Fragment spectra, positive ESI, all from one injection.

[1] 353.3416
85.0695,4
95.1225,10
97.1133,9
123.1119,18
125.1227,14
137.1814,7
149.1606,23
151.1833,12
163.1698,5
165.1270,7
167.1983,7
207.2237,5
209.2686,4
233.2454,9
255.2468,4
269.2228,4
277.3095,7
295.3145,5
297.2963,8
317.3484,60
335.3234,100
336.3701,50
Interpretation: Ion formula C23H45O2+; adduct and structure open. This scan alone may not settle the call. Some main peaks are unassigned, so the spectrum may be mixed. Elutes at 1943 s.

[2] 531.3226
209.1287,4
213.0315,14 = C9H10O4P+
251.0470,7 = C12H12O4P+
269.0943,5 = C13H18O4P+
292.2023,30
293.2058,5
307.0739,13 = C15H16O5P+
307.1095,41 = C16H20O4P+
345.1250,3
363.1675,81
377.1883,4
401.2194,4
419.1982,100 = C23H32O5P+
456.3589,4
475.2604,10 = C27H40O5P+
512.4205,8
513.4244,3
Interpretation: Tentative composition C31H48O5P+. Elutes at 1989 s.

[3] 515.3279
347.1408,17 = C19H24O4P+
403.2037,100 = C23H32O4P+
459.2664,43 = C27H40O4P+
515.3288,6 = precursor
Interpretation: C31H48O4P+; most likely C31H47O4P as [M+H]+. No structure assigned. Elutes at 1917 s.

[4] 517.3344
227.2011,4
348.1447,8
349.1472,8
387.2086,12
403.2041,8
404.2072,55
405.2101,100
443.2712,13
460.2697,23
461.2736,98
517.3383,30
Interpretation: Tentative composition C31H48O4P+. What was isolated is the M+2 isotope of that ion. Elutes at 1935 s.

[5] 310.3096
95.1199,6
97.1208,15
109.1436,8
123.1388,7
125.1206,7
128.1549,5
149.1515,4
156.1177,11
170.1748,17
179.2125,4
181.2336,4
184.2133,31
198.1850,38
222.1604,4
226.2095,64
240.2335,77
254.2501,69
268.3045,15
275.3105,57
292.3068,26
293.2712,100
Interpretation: Tentative composition C20H40NO+. Elutes at 1949 s.

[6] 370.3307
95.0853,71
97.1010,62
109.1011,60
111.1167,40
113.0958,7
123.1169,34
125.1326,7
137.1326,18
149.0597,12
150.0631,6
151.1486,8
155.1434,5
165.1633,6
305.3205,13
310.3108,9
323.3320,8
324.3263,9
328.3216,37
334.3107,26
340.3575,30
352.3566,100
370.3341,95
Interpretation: Neutral losses: 2 H2O to 334.3107, C2H2O to 328.3216. By mass alone: 165.1633 C12H21+, 155.1434 C10H19O+, 151.1486 C11H19+, 137.1326 C10H17+, 125.1326 C9H17+, 123.1169 C9H15+, 113.0958 C7H13O+, 111.1167 C8H15+, 109.1011 C8H13+, 97.1010 C7H13+, 95.0853 C7H11+. Formula: undetermined. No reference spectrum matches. Elutes at 1961 s.

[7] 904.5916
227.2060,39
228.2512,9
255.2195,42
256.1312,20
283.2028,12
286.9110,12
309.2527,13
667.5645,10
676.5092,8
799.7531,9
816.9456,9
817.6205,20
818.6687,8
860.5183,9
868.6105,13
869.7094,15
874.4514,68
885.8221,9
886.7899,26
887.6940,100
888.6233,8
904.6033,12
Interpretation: Tentative composition C47H87NO13P+. Some main peaks are unassigned, so the spectrum may be mixed. Elutes at 1914 s.

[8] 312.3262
97.1011,1 = C7H13+
256.2639,1 = C16H34NO+
312.3261,100 = precursor
Interpretation: Ion formula C20H42NO+; adduct and structure open. This scan alone may not settle the call. Elutes at 1928 s.
Candidates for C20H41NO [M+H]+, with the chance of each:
- Icosanamide, CCCCCCCCCCCCCCCCCCCC(N)=O, p=0.04
- 20-aminoicos-11-en-1-ol, NCCCCCCCCC=CCCCCCCCCCCO, p=0.03
- none of these, p=0.93

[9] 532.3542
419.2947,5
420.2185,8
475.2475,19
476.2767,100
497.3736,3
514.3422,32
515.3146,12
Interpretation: Tentative composition C31H51NO4P+. This ion alone may not settle the call. Some main peaks are unassigned, so the spectrum may be mixed. Elutes at 1935 s.

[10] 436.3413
95.0854,44 = C7H11+
97.1008,38 = C7H13+
109.1012,100 = C8H13+
110.1041,32
113.0597,25 = C6H9O2+
123.0809,25 = C8H11O+
123.1167,63 = C9H15+
124.1194,24
137.1327,37 = C10H17+
139.1322,18
140.1088,22
145.9019,18
149.0236,80 = C8H5O3+
151.1476,34 = C11H19+
154.1224,38 = C9H16NO+
161.9658,19
191.1758,19
227.0284,18
256.9890,20
377.3358,46
378.3520,25
418.4026,50
Interpretation: Tentative composition C26H46NO4+. Elutes at 1986 s.

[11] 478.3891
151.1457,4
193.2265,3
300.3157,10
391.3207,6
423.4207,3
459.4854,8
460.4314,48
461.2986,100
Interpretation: Tentative composition C29H52NO4+. This scan alone may not settle the call. Some main peaks are unassigned, so the spectrum may be mixed. Elutes at 1981 s.

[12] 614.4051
91.0540,100 = C7H7+
95.0854,4
100.1120,3
105.0333,14 = C7H5O+
109.1010,4
111.0439,18 = C6H7O2+
129.0547,24 = C6H9O3+
133.0862,3
140.1067,5
140.1434,8
239.2375,5 = C16H31O+
270.3158,31 = C18H40N+
286.3107,9 = C18H40NO+
363.2718,5
385.2967,6
431.2977,3
475.4002,23
501.4128,3
502.3649,6
543.4261,7
Interpretation: Tentative composition C36H56NO7+. This scan alone may not settle the call. Elutes at 1943 s.

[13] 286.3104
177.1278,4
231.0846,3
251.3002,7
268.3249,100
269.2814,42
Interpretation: Tentative composition C18H40NO+. This scan alone may not settle the call. Some main peaks are unassigned, so the spectrum may be mixed. Elutes at 1957 s.

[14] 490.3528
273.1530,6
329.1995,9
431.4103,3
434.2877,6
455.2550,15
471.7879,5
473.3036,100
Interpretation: Tentative composition C29H48NO5+. This scan alone may not settle the call. Some main peaks are unassigned, so the spectrum may be mixed. Elutes at 1971 s.

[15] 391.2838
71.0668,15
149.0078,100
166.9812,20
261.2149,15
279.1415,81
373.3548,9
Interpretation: Tentative composition C24H39O4+. This scan alone may not settle the call. Some main peaks are unassigned, so the spectrum may be mixed. Elutes at 1917 s.

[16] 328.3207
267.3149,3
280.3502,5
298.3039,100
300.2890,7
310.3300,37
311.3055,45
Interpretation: Ion formula C20H42NO2+; adduct and structure open. Some main peaks are unassigned, so the spectrum may be mixed. Elutes at 1951 s.

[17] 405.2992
95.0852,16 = C7H11+
97.1010,13 = C7H13+
107.0856,7 = C8H11+
109.1011,25 = C8H13+
111.1168,8 = C8H15+
121.1012,16 = C9H13+
123.0809,7 = C8H11O+
123.1168,31 = C9H15+
135.1173,6 = C10H15+
137.0962,14 = C9H13O+
137.1326,12 = C10H17+
149.0234,100 = C8H5O3+
149.0599,11 = C9H9O2+
151.1120,9 = C10H15O+
151.1484,9 = C11H19+
153.0909,7 = C9H13O2+
163.1477,8 = C12H19+
177.1275,8 = C12H17O+
177.1646,7 = C13H21+
219.1741,7 = C15H23O+
347.3320,8
387.3603,14
Interpretation: Tentative composition C25H41O4+. Elutes at 1955 s.

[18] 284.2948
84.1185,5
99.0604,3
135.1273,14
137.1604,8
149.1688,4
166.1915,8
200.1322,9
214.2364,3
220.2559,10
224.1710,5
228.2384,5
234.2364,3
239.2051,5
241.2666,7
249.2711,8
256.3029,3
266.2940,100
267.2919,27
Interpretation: Tentative composition C18H38NO+. Some main peaks are unassigned, so the spectrum may be mixed. Elutes at 1911 s.

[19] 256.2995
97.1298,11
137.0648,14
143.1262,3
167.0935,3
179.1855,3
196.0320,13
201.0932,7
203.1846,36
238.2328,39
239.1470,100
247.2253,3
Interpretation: Tentative composition C17H38N+. Some main peaks are unassigned, so the spectrum may be mixed. Elutes at 1945 s.

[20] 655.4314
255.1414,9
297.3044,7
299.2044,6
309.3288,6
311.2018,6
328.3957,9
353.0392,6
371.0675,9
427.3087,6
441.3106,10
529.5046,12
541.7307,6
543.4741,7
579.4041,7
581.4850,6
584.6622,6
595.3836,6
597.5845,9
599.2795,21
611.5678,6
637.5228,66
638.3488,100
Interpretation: Tentative composition C38H59N2O7+. This ion alone may not settle the call. Some main peaks are unassigned, so the spectrum may be mixed. Elutes at 1989 s.

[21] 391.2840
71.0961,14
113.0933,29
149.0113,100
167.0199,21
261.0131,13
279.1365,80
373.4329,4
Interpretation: Tentative composition C24H39O4+. This scan alone may not settle the call. Some main peaks are unassigned, so the spectrum may be mixed. Elutes at 1978 s.

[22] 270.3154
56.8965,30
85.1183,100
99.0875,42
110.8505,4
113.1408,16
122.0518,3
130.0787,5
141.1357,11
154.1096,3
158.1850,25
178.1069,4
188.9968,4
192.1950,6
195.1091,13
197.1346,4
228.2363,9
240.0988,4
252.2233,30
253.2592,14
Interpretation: Tentative composition C18H40N+. Some main peaks are unassigned, so the spectrum may be mixed. Elutes at 1979 s.

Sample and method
Organism: Homo sapiens
Acquired on: LTQ Orbitrap Velos
Preparation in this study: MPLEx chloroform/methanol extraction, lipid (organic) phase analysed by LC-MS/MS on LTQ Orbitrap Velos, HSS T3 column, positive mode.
Extract: MPLEx chloroform phase (lipids)
Material: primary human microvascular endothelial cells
Treatment: mock infection
Method: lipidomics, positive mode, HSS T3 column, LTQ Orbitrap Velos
Time: 24 h
Data set: Primary human microvascular endothelial cells lipidome response to an icMERS (GNPS)
Repository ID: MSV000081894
